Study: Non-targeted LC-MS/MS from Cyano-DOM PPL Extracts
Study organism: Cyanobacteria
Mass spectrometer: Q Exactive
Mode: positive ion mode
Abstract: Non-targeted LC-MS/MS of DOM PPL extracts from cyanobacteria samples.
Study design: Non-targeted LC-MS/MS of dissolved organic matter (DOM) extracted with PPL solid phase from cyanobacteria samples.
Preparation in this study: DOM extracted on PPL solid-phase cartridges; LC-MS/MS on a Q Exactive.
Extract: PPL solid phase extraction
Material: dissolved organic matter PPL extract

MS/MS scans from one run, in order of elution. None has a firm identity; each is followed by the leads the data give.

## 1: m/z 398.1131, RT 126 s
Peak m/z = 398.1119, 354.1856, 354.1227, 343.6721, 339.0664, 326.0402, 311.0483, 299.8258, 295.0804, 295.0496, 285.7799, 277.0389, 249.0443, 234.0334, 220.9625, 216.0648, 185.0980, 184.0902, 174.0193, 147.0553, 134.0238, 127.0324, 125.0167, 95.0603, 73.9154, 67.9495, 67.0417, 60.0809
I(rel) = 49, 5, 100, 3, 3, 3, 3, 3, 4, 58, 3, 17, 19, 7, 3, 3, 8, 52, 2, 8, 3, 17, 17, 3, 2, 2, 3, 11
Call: Losses from the precursor: CO2 to 354.1227. Low-mass fragments fit 60.0809 C3H10N+. Formula: undetermined. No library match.

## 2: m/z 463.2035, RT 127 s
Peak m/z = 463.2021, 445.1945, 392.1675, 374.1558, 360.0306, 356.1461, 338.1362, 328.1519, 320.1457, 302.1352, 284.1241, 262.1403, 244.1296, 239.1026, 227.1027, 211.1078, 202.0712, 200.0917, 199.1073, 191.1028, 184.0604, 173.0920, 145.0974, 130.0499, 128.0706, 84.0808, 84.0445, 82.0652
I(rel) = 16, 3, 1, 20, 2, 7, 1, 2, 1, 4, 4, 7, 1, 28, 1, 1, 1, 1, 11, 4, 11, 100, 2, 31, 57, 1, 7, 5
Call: Ion C18H31N4O10+, likely [M+H]+ of C18H30N4O10; structure open. A better scan would help confirm this.
Annotated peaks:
  463.2021 = C18H31N4O10+ (precursor)
  374.1558 = C15H24N3O8+ (C3H7NO2 lost)
  356.1461 = C15H22N3O7+
  262.1403 = C10H20N3O5+
  239.1026 = C11H15N2O4+
  199.1073 = C9H15N2O3+
  184.0604 = C8H10NO4+
  173.0920 = C7H13N2O3+
  130.0499 = C5H8NO3+
  128.0706 = C6H10NO2+
  84.0445 = C4H6NO+
  82.0652 = C5H8N+
Ranked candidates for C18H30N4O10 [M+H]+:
  17% CC(O)C(=O)NC(C)C(=O)NC(CCC(=O)NC(CCCC(N)C(=O)O)C(=O)O)C(=O)O (in silico)
  83% not listed

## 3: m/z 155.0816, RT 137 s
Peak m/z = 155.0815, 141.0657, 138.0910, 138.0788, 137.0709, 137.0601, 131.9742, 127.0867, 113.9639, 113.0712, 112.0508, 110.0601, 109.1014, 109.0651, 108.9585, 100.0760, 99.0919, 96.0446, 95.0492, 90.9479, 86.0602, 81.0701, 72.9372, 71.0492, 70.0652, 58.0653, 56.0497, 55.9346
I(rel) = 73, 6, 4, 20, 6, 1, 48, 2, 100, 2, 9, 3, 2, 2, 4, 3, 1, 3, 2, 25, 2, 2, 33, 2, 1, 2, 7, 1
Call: Likely inorganic or metal-containing ion.

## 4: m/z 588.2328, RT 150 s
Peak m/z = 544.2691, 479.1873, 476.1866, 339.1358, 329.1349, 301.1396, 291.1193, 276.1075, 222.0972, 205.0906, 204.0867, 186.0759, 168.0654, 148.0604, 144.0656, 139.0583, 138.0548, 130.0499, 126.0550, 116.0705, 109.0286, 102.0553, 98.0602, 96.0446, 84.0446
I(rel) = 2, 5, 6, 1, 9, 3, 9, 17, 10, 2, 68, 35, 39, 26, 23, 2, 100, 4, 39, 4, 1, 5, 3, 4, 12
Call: Low-mass fragments fit 144.0656 C6H10NO3+, 84.0446 C4H6NO+. Formula: undetermined. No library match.

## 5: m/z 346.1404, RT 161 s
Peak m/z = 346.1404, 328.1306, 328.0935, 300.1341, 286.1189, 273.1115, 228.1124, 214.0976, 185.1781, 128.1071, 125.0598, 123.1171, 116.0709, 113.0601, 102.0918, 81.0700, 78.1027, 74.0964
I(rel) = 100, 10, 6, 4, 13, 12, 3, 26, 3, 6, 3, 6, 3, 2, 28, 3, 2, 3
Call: Ion C17H20N3O5+, likely [M+H]+ of C17H19N3O5; structure open.
Annotated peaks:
  346.1404 = C17H20N3O5+ (precursor)
  328.1306 = C17H18N3O4+ (H2O lost)
  300.1341 = C16H18N3O3+ (CH2O2 lost)
  286.1189 = C15H16N3O3+ (C2H4O2 lost)
  273.1115 = C16H17O4+ (CH3N3O lost)
  228.1124 = C13H14N3O+
  214.0976 = C12H12N3O+
  128.1071 = C7H14NO+
  125.0598 = C7H9O2+
  123.1171 = C9H15+
  116.0709 = C5H10NO2+
  113.0601 = C6H9O2+
  102.0918 = C5H12NO+
  81.0700 = C6H9+
  74.0964 = C4H12N+
Ranked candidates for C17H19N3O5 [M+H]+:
  12% O=C(O)CCN(CCC(=O)O)c1ccc2nc3n(c(=O)c2c1)CCC3 (in silico)
  88% not listed

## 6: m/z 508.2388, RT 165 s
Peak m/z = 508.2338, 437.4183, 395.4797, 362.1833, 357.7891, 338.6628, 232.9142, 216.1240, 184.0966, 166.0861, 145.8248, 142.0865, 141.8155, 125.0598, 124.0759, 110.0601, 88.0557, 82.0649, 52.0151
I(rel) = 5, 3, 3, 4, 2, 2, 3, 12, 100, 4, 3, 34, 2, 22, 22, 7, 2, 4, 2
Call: Ranked ion formulas (unconfirmed): C22H38NO12+ (73% of fragment height). Assuming C22H38NO12+: fragment formulas: 216.1240 C10H18NO4+, 184.0966 C9H14NO3+, 125.0598 C7H9O2+. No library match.

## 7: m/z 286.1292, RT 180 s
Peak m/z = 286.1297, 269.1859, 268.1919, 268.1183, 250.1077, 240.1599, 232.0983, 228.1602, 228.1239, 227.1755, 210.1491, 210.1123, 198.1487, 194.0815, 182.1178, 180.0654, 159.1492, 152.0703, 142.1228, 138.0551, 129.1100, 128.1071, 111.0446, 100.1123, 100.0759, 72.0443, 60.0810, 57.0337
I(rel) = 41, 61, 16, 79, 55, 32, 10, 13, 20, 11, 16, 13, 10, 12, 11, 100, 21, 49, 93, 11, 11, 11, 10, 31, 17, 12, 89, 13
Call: Ion C13H20NO6+, likely [M+H]+ of C13H19NO6; structure open. A better scan would help confirm this.
Annotated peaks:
  286.1297 = C13H20NO6+ (precursor)
  268.1183 = C13H18NO5+ (H2O lost)
  250.1077 = C13H16NO4+ (2 H2O lost)
  232.0983 = C13H14NO3+ (3 H2O lost)
  228.1239 = C11H18NO4+ (C2H2O2 lost)
  210.1123 = C11H16NO3+ (C2H4O3 lost)
  198.1487 = C11H20NO2+ (C2O4 lost)
  194.0815 = C10H12NO3+ (C3H8O3 lost)
  182.1178 = C10H16NO2+
  180.0654 = C9H10NO3+
  152.0703 = C8H10NO2+
  142.1228 = C8H16NO+
  138.0551 = C7H8NO2+
  128.1071 = C7H14NO+
  111.0446 = C6H7O2+
  100.1123 = C6H14N+
  100.0759 = C5H10NO+
  72.0443 = C3H6NO+
  60.0810 = C3H10N+
  57.0337 = C3H5O+

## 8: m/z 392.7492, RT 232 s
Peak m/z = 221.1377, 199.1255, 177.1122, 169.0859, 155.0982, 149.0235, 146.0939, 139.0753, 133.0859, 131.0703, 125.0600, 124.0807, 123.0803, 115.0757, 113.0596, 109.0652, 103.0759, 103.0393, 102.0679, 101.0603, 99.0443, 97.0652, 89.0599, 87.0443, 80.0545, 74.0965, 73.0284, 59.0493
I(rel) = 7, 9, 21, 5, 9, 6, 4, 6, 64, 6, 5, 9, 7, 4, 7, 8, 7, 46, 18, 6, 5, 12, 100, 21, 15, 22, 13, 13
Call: Low-mass fragments fit 125.0600 C7H9O2+, 109.0652 C7H9O+, 103.0759 C5H11O2+, 103.0393 C4H7O3+, 101.0603 C5H9O2+, 97.0652 C6H9O+, 89.0599 C4H9O2+, 87.0443 C4H7O2+, 74.0965 C4H12N+, 73.0284 C3H5O2+, 59.0493 C3H7O+. Possible markers: 89.0599 (polyethylene glycol unit). Formula: undetermined. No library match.

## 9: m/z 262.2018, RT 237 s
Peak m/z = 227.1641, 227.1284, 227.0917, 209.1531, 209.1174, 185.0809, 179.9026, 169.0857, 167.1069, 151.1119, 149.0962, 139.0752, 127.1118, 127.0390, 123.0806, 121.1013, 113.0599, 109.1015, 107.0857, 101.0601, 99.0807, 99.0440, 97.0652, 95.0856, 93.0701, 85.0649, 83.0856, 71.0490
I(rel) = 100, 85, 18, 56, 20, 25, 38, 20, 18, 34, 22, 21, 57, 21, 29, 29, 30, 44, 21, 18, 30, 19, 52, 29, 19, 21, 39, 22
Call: Best ion formula, uncertain: C13H28NO4+.
Annotated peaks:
  227.1641 = C13H23O3+ (H2O + NH3 lost)
  209.1531 = C13H21O2+ (2 H2O + NH3 lost)
  167.1069 = C10H15O2+ (C3H13NO2 lost)
  151.1119 = C10H15O+
  149.0962 = C10H13O+
  139.0752 = C8H11O2+
  127.1118 = C8H15O+
  127.0390 = C6H7O3+
  123.0806 = C8H11O+
  121.1013 = C9H13+
  113.0599 = C6H9O2+
  109.1015 = C8H13+
  107.0857 = C8H11+
  101.0601 = C5H9O2+
  99.0807 = C6H11O+
  99.0440 = C5H7O2+
  97.0652 = C6H9O+
  95.0856 = C7H11+
  93.0701 = C7H9+
  85.0649 = C5H9O+
  83.0856 = C6H11+
  71.0490 = C4H7O+

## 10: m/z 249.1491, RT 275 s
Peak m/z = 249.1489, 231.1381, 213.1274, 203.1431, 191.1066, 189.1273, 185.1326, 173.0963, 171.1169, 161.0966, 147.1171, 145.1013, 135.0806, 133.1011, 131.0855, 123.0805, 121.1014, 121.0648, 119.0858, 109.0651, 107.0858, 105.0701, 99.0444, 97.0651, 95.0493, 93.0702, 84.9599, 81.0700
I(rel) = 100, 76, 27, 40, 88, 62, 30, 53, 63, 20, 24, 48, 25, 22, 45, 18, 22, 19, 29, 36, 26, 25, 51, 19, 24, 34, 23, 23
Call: Composition C15H21O3+; not identified further. A better scan would help confirm this.
Annotated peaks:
  249.1489 = C15H21O3+ (precursor)
  231.1381 = C15H19O2+ (H2O lost)
  213.1274 = C15H17O+ (2 H2O lost)
  203.1431 = C14H19O+ (CH2O2 lost)
  191.1066 = C12H15O2+ (C3H6O lost)
  189.1273 = C13H17O+ (C2H4O2 lost)
  185.1326 = C14H17+ (CH2O2 + H2O lost)
  173.0963 = C12H13O+ (C3H8O2 lost)
  171.1169 = C13H15+ (C2H6O3 lost)
  161.0966 = C11H13O+ (C4H8O2 lost)
  147.1171 = C11H15+
  145.1013 = C11H13+
  135.0806 = C9H11O+
  133.1011 = C10H13+
  131.0855 = C10H11+
  123.0805 = C8H11O+
  121.1014 = C9H13+
  121.0648 = C8H9O+
  119.0858 = C9H11+
  109.0651 = C7H9O+
  107.0858 = C8H11+
  105.0701 = C8H9+
  99.0444 = C5H7O2+
  97.0651 = C6H9O+
  95.0493 = C6H7O+
  93.0702 = C7H9+
  81.0700 = C6H9+

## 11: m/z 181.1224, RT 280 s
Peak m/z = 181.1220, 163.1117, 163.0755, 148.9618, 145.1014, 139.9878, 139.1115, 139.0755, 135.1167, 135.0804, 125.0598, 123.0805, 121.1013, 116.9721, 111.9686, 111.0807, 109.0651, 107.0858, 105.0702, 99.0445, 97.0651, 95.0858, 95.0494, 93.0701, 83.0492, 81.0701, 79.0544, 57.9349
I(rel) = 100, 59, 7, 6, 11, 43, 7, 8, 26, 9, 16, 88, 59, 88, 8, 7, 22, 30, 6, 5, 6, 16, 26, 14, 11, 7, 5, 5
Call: Ion C11H17O2+, likely [M+H]+ of C11H16O2; structure open.
Annotated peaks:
  181.1220 = C11H17O2+ (precursor)
  163.1117 = C11H15O+ (H2O lost)
  145.1014 = C11H13+ (2 H2O lost)
  139.1115 = C9H15O+ (C2H2O lost)
  139.0755 = C8H11O2+ (C3H6 lost)
  135.1167 = C10H15+ (CH2O2 lost)
  135.0804 = C9H11O+ (C2H6O lost)
  125.0598 = C7H9O2+ (C4H8 lost)
  123.0805 = C8H11O+ (C3H6O lost)
  121.1013 = C9H13+ (C2H4O2 lost)
  111.0807 = C7H11O+ (C4H6O lost)
  109.0651 = C7H9O+ (C4H8O lost)
  107.0858 = C8H11+ (C3H6O2 lost)
  105.0702 = C8H9+ (C3H8O2 lost)
  99.0445 = C5H7O2+ (C6H10 lost)
  97.0651 = C6H9O+ (C5H8O lost)
  95.0858 = C7H11+ (C4H6O2 lost)
  95.0494 = C6H7O+ (C5H10O lost)
  93.0701 = C7H9+ (C4H8O2 lost)
  83.0492 = C5H7O+ (C6H10O lost)
  81.0701 = C6H9+
  79.0544 = C6H7+
Ranked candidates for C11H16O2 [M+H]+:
  19% Dihydroactinidiolide, CC1(C)CCCC2(C)OC(=O)C=C12
  81% not listed

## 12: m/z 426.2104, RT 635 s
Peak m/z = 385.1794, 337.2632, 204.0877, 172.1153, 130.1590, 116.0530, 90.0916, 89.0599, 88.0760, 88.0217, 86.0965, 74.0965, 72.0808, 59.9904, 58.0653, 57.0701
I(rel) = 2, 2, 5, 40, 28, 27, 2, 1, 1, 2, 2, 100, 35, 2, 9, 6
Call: Ranked ion formulas (unconfirmed): C25H32NO3S+ (90% of fragment height). Top candidate: [M+H]+ of C25H31NO3S. Assuming C25H32NO3S+: peaks explained: 172.1153 C9H18NS+, 130.1590 C8H20N+, 116.0530 C5H10NS+, 74.0965 C4H12N+, 72.0808 C4H10N+, 58.0653 C3H8N+, 57.0701 C4H9+. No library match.
